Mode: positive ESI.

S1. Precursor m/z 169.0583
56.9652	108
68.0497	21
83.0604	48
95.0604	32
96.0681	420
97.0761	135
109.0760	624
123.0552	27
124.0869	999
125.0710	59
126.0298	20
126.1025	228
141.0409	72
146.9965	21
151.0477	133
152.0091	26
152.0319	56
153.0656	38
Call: Ion formula C5H10N2NaO3+; adduct and structure open. Much of the strong signal is not assigned to this ion. It comes off at 0.4 min.

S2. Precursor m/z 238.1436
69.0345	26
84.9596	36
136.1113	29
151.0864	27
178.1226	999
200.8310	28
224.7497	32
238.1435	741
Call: Likely formula C13H19NO3 ([M+H]+, ion C13H20NO3+). Estimated probability 0.83. It comes off at 4.6 min.
Peaks:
  238.1435 = precursor
  178.1226 = C11H16NO+ (loss of C2H4O2)

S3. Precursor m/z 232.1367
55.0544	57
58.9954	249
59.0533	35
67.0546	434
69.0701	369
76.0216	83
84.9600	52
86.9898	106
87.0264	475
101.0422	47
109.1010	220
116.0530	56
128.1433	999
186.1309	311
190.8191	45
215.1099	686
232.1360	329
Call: [M+H]+ of C11H21NO2S; best candidate, uncertain: 2-heptyl-1,3-thiazolidine-4-carboxylic acid, CCCCCCCC1NC(C(=O)O)CS1. Estimated probability 0.52. It comes off at 3.9 min.
Structure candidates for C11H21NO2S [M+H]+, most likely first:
  2-heptyl-1,3-thiazolidine-4-carboxylic acid, CCCCCCCC1NC(C(=O)O)CS1 0.52
  2-heptan-3-yl-1,3-thiazolidine-4-carboxylic acid, CCCCC(CC)C1NC(C(=O)O)CS1 0.06
  other 0.42
Peaks:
  232.1360 = precursor
  215.1099 = C11H19O2S+ (loss of NH3)
  186.1309 = C10H20NS+ (loss of CH2O2)
  128.1433 = C8H18N+ (loss of C3H4O2S)
  116.0530 = C5H10NS+ (loss of C6H12O2)
  109.1010 = C8H13+ (loss of C3H9NO2S)
  101.0422 = C5H9S+ (loss of C6H13NO2)
  87.0264 = C4H7S+ (loss of C7H15NO2)
  86.9898 = C3H3OS+ (loss of C8H19NO)
  76.0216 = C2H6NS+ (loss of C9H16O2)
  69.0701 = C5H9+ (loss of C6H13NO2S)
  67.0546 = C5H7+ (loss of C6H15NO2S)
  58.9954 = C2H3S+ (loss of C9H19NO2)
  55.0544 = C4H7+ (loss of C7H15NO2S)

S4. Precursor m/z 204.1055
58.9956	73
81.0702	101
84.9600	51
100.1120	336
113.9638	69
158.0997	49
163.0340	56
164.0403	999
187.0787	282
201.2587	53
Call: Best ion formula, uncertain: C9H18NO2S+. This spectrum alone may not be enough to confirm it. Much of the strong signal is not assigned to this ion. It comes off at 2.9 min.

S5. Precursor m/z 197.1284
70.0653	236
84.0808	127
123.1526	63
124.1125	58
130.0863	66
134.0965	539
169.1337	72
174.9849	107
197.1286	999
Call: [M+H]+ of C10H16N2O2; best candidate, uncertain: alpha-Amino-1H-pyrrole-1-hexanoic acid, NC(CCCCn1cccc1)C(=O)O. Estimated probability 0.53. It comes off at 1.5 min.
Structure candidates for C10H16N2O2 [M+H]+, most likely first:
  alpha-Amino-1H-pyrrole-1-hexanoic acid, NC(CCCCn1cccc1)C(=O)O 0.53
  Amyclenomycin, NC1C=CC(CCC(N)C(=O)O)C=C1 0.04
  other 0.43
Peaks:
  197.1286 = precursor
  169.1337 = C9H17N2O+ (loss of CO)
  134.0965 = C9H12N+ (loss of CH5NO2)
  130.0863 = C6H12NO2+ (loss of C4H5N)
  124.1125 = C8H14N+ (loss of C2H3NO2)
  84.0808 = C5H10N+ (loss of C5H7NO2)
  70.0653 = C4H8N+ (loss of C6H9NO2)

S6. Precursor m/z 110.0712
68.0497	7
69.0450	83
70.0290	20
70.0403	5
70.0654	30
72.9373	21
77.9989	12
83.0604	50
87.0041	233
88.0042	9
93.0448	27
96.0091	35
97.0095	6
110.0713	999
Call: Best ion formula, uncertain: C5H8N3+. It comes off at 9.1 min.

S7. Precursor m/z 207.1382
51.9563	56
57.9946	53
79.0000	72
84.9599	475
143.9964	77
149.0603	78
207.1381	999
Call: Best ion formula, uncertain: C13H19O2+. This spectrum alone may not be enough to confirm it. It comes off at 3.3 min.

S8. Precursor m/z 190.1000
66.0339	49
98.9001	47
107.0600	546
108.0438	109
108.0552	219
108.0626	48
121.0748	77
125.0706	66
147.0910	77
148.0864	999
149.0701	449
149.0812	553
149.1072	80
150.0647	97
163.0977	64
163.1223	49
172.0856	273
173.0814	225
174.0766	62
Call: Unknown. It comes off at 11.7 min.

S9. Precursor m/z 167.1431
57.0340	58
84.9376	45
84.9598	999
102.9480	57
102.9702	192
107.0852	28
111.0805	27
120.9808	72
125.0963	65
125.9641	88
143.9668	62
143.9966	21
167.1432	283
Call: Best ion formula, uncertain: C11H19O+. This spectrum alone may not be enough to confirm it. Much of the strong signal is not assigned to this ion. It comes off at 5.8 min.

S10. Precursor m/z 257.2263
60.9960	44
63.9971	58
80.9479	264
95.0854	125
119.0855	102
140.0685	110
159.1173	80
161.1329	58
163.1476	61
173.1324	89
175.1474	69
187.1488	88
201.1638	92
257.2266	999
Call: Best ion formula, uncertain: C19H29+. This spectrum alone may not be enough to confirm it. Estimated probability 0.80. It comes off at 7.1 min.
Peaks:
  257.2266 = precursor
  201.1638 = C15H21+ (loss of C4H8)
  187.1488 = C14H19+ (loss of C5H10)
  175.1474 = C13H19+ (loss of C6H10)
  173.1324 = C13H17+ (loss of C6H12)
  163.1476 = C12H19+ (loss of C7H10)
  161.1329 = C12H17+ (loss of C7H12)
  159.1173 = C12H15+ (loss of C7H14)
  119.0855 = C9H11+ (loss of C10H18)
  95.0854 = C7H11+ (loss of C12H18)

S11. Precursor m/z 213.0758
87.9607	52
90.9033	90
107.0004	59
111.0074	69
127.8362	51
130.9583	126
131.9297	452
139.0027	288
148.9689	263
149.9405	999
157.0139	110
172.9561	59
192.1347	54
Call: Precursor loses C4H8 to 157.0139. Small ions: 111.0074 C5H3O3+. It comes off at 7.3 min.

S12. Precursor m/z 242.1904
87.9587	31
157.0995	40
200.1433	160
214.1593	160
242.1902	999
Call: Likely formula C17H23N ([M+H]+, ion C17H24N+). Estimated probability 0.84. It comes off at 5.8 min.
Structure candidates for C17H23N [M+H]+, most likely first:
  C=CCC1NC2(CCCCC2)Cc2ccccc21 0.16
  C=CCN1CCC2(C)c3ccccc3CC1C2C 0.08
  CC=CC(=CCCC)c1cnc(C=CC)c(C)c1 0.03
  other 0.73
Peaks:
  242.1902 = precursor
  214.1593 = C15H20N+ (loss of C2H4)
  200.1433 = C14H18N+ (loss of C3H6)

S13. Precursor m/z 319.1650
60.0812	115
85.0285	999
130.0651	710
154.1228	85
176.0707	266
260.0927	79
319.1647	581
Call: [M+H]+ of C17H22N2O4, probably C[N+](C)(C)CC(CC(=O)[O-])OC(=O)Cc1c[nH]c2ccccc12. Estimated probability 0.71. It comes off at 2.7 min.
Structure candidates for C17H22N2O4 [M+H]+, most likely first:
  C[N+](C)(C)CC(CC(=O)[O-])OC(=O)Cc1c[nH]c2ccccc12 0.71
  other 0.29
Peaks:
  319.1647 = precursor
  176.0707 = C10H10NO2+ from *OC(=O)Cc1c[nH]c2ccccc12
  154.1228 = C9H16NO+ (loss of C8H7NO3)
  130.0651 = C9H8N+ indolylmethyl (quinolinium)
  85.0285 = C4H5O2+ acylcarnitine marker
  60.0812 = C3H10N+ protonated trimethylamine

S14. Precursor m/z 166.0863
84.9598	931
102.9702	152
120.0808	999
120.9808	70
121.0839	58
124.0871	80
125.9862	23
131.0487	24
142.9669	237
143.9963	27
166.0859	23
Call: [M+H]+ of C9H11NO2; probably Phenylalanine, NC(Cc1ccccc1)C(=O)O or a near isomer. Much of the strong signal is not assigned to this ion. It comes off at 3.7 min.

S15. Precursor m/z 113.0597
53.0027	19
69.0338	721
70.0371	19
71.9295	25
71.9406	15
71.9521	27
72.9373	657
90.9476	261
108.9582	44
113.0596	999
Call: [M+H-H2O]+ of C6H10O3; best candidate, uncertain: (Hydroxyethyl)methacrylate, C=C(C)C(=O)OCCO. It comes off at 4.9 min.

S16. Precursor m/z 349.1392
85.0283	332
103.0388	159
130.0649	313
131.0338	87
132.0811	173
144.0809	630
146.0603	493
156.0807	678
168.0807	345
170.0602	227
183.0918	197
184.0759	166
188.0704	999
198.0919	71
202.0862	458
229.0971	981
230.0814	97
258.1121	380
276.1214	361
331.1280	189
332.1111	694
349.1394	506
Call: Likely formula C17H20N2O6 ([M+H]+, ion C17H21N2O6+). Estimated probability 0.84. It comes off at 0.7 min.
Peaks:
  349.1394 = precursor
  331.1280 = C17H19N2O5+ (loss of H2O)
  258.1121 = C15H16NO3+ (loss of C2H5NO3)
  230.0814 = C13H12NO3+ (loss of C4H9NO3)
  229.0971 = C13H13N2O2+ (loss of C4H8O4)
  202.0862 = C12H12NO2+ (loss of C5H9NO4)
  198.0919 = C13H12NO+ (loss of C4H9NO5)
  188.0704 = C11H10NO2+ (loss of C6H11NO4)
  184.0759 = C12H10NO+ (loss of C5H11NO5)
  183.0918 = C12H11N2+ (loss of C5H10O6)
  170.0602 = C11H8NO+ (loss of C6H13NO5)
  168.0807 = C12H10N+ (loss of C5H11NO6)
  156.0807 = C11H10N+ (loss of C6H11NO6)
  146.0603 = C9H8NO+
  144.0809 = C10H10N+
  132.0811 = C9H10N+
  131.0338 = C5H7O4+
  130.0649 = C9H8N+
  103.0388 = C4H7O3+
  85.0283 = C4H5O2+

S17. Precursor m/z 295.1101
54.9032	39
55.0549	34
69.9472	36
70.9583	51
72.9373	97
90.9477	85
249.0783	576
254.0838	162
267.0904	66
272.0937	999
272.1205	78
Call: Probably not a sample metabolite as such: iron adduct ion, FeC13H23N2O2+. Estimated probability 0.70. It comes off at 5.4 min.

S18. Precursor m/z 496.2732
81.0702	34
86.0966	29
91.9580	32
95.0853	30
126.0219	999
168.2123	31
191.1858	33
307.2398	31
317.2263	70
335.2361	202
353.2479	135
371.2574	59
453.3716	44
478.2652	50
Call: Likely formula C26H41NO6S ([M+H]+, ion C26H42NO6S+). Estimated probability 0.77. It comes off at 3.8 min.
Peaks:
  371.2574 = C24H35O3+ (loss of C2H7NO3S)
  353.2479 = C24H33O2+ (loss of C2H9NO4S)
  335.2361 = C24H31O+ (loss of C2H11NO5S)
  317.2263 = C24H29+ (loss of C2H13NO6S)
  126.0219 = C2H8NO3S+

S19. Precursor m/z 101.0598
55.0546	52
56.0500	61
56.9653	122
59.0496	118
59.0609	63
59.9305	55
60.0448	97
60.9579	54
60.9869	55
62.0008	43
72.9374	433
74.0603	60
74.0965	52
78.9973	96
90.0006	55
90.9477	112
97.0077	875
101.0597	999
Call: Best ion formula, uncertain: C5H9O2+. This spectrum alone may not be enough to confirm it. Much of the strong signal is not assigned to this ion. It comes off at 3.2 min.

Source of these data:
Sample origin: Mus musculus
Mass spectrometer: Q Exactive
Latitude and longitude as deposited: 40.10 N, 107.25 W
Time: day 64
Strain: C57BL/6N
Social defeat: no (home cage control)
Material: blood plasma
Setting: normal light:dark cycle
Treatment: vehicle (borate-buffered saline)
Method: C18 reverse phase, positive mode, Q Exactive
Study: ONR Primary - plasma
Keywords: GNPS, sleep, metabolomics
Accession: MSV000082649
